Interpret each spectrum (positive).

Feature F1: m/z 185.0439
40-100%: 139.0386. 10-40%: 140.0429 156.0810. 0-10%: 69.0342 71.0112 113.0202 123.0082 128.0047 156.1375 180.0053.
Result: Ion C8H9O5+, likely [M+H]+ of C8H8O5; structure open. Estimated probability 0.86. It comes off at 2.6 min.
Possible structures for C8H8O5 [M+H]+ (probability): 16% 2-(3,4,5-trihydroxyphenyl)acetic Acid, O=C(O)Cc1cc(O)c(O)c(O)c1 | 3% 2-[5-(formyloxymethyl)furan-2-yl]acetic acid, O=COCc1ccc(CC(=O)O)o1 | 81% something else
Peak assignments: 69.0342 C4H5O+ | 139.0386 C7H7O3+

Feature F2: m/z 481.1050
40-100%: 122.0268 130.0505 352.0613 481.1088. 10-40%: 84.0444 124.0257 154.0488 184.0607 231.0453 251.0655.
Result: Precursor loses C5H7NO3 to 352.0613. Fragments with one fitting formula: 84.0444 C4H6NO+. Commonly read as 84.0444 (glutamate or glutamine fragment), though other structures fit. It comes off at 2.5 min.

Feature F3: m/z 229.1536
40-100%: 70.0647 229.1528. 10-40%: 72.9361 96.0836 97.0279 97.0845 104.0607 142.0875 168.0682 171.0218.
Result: Composition C11H21N2O3+; not identified further. Likely class: Carboxylic acids and derivatives. This scan alone may not settle the call. Estimated probability 0.97. It comes off at 2.3 min.
Possible structures for C11H20N2O3 [M]+ (probability): 30% Tmap, CC(C(=O)N1CCCC1C(=O)[O-])[N+](C)(C)C | 70% something else
Peak assignments: 70.0647 C4H8N+ | 97.0279 C5H5O2+ | 229.1528 precursor

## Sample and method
MS platform: Bruker Daltonics maXis series
Preparation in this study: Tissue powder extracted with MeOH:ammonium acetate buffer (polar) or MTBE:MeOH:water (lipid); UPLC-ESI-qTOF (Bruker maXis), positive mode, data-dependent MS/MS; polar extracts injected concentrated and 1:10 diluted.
Run type: pooled QC
Method: concentrated injection, positive mode
Title: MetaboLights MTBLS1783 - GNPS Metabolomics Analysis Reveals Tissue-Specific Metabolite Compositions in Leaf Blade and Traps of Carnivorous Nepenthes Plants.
